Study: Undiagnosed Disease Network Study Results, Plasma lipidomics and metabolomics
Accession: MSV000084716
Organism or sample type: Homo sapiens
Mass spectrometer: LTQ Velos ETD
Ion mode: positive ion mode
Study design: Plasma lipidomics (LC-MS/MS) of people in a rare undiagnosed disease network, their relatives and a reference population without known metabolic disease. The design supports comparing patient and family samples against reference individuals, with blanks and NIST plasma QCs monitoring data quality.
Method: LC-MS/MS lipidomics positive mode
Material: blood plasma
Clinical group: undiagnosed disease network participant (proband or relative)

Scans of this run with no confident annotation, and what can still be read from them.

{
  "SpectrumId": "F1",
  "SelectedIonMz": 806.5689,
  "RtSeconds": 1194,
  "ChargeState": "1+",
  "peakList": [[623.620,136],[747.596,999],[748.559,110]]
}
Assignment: Ion formula probably C46H81NO8P+.

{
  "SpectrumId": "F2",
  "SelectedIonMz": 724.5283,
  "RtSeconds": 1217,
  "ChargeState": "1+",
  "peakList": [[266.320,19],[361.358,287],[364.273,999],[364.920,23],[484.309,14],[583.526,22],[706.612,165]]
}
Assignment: Likely the lipid PE 36:3 (C41H76NO8P, [M+H-H2O]+).

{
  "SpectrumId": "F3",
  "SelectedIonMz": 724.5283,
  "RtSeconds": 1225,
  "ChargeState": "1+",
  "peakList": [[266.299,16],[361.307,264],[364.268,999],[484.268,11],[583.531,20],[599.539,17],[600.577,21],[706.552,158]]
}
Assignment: Ion formula probably C41H75NO7P+.

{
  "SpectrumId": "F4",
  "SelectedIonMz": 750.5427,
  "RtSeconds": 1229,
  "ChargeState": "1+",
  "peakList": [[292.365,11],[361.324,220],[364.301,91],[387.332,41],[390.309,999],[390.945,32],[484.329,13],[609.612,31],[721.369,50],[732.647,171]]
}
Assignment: Composition C43H77NO7P+; not identified further. This scan alone may not settle the call.

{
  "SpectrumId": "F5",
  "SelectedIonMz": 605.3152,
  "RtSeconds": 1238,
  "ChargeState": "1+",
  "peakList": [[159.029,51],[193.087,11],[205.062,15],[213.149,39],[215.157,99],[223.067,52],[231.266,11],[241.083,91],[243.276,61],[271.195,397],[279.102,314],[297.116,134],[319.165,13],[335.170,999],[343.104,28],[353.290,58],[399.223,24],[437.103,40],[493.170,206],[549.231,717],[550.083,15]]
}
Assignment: Likely Bis (2,4-di-tert-butylphenyl) pentaerythritol diphosphite, CC(C)(C)c1ccc(OP2OCC3(CO2)COP(Oc2ccc(C(C)(C)C)cc2C(C)(C)C)OC3)c(C(C)(C)C)c1 (C33H50O6P2, [M+H]+). Class: Benzene and substituted derivatives. This scan alone may not settle the call.
Chance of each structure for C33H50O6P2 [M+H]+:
Bis (2,4-di-tert-butylphenyl) pentaerythritol diphosphite, CC(C)(C)c1ccc(OP2OCC3(CO2)COP(Oc2ccc(C(C)(C)C)cc2C(C)(C)C)OC3)c(C(C)(C)C)c1 (0.73)
other (0.27)
Peak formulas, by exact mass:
279.102 = C18H15O3+

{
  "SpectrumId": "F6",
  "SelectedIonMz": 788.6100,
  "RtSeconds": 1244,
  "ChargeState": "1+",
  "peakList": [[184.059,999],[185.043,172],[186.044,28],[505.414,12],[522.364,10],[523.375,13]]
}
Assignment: Ion formula probably C44H85NO8P+. The selected precursor is its M+2 isotope peak.

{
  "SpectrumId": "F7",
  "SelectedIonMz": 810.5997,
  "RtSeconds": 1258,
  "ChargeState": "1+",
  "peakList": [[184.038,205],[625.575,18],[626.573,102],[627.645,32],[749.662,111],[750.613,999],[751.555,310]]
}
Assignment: C46H85NO8P+; most likely C46H84NO8P as [M+H]+. No structure assigned.
Peak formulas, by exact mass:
184.038 = C4H11NO5P+
626.573 = C38H76NO5+
751.555 = C43H78NO7P+•

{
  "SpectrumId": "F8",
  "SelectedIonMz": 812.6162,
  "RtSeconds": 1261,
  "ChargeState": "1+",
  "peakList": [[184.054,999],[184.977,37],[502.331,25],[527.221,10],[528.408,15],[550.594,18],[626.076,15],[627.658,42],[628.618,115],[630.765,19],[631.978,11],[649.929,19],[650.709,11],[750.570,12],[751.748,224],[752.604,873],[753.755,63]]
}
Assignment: Composition C46H87NO8P+; not identified further. This scan alone may not settle the call.

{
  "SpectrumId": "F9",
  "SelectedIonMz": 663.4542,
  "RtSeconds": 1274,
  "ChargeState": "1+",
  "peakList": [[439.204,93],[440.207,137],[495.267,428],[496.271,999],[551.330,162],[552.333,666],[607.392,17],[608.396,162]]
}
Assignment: Likely Tris(2,4-di-tert-butylphenyl)phosphate, CC(C)(C)c1ccc(OP(=O)(Oc2ccc(C(C)(C)C)cc2C(C)(C)C)Oc2ccc(C(C)(C)C)cc2C(C)(C)C)c(C(C)(C)C)c1 (C42H63O4P, [M+H]+).

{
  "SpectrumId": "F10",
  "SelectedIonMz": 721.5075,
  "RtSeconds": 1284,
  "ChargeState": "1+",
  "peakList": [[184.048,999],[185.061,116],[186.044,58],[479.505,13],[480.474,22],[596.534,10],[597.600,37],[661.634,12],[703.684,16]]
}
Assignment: Ion formula probably C38H73O12+. This scan alone may not settle the call. Some main peaks are unassigned, so the spectrum may be mixed.

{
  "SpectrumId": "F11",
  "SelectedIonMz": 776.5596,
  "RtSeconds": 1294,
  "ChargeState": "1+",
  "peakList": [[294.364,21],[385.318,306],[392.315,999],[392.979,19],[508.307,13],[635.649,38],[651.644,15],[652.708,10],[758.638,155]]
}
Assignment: Composition C45H79NO7P+; not identified further. Class: Glycerophospholipids. This scan alone may not settle the call.
Peak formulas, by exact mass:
392.315 = C24H42NO3+

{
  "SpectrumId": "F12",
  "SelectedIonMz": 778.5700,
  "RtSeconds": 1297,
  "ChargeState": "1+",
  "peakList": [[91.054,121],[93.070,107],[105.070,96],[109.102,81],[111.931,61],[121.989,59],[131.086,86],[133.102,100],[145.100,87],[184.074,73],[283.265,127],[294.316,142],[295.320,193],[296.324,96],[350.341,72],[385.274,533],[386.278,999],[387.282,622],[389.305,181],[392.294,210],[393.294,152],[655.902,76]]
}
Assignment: Ion formula probably C45H81NO7P+. This scan alone may not settle the call.
Peak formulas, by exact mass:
91.054 = C7H7+
93.070 = C7H9+
105.070 = C8H9+
109.102 = C8H13+
131.086 = C10H11+
133.102 = C10H13+
184.074 = C5H15NO4P+
283.265 = C18H35O2+
294.316 = C20H40N+
350.341 = C23H44NO+
389.305 = C25H41O3+

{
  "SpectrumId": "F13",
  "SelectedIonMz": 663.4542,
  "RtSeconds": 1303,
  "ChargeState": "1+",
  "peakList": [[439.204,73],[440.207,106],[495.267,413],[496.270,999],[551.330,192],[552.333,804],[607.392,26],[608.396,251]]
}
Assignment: Likely Tris(2,4-di-tert-butylphenyl)phosphate, CC(C)(C)c1ccc(OP(=O)(Oc2ccc(C(C)(C)C)cc2C(C)(C)C)Oc2ccc(C(C)(C)C)cc2C(C)(C)C)c(C(C)(C)C)c1 (C42H63O4P, [M+H]+).

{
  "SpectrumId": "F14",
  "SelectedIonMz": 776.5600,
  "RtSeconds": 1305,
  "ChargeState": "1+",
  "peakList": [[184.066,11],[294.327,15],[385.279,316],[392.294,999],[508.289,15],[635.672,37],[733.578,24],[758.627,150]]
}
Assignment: Ion formula probably C45H79NO7P+. This scan alone may not settle the call.
Peak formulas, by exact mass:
385.279 = C28H35N+•

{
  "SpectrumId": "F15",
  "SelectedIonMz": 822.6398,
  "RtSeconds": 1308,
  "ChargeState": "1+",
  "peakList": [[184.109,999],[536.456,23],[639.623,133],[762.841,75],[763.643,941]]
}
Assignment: C48H89NO7P+; most likely C48H88NO7P as [M+H]+. No structure assigned. This scan alone may not settle the call.
Peak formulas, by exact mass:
184.109 = C6H19NO3P+
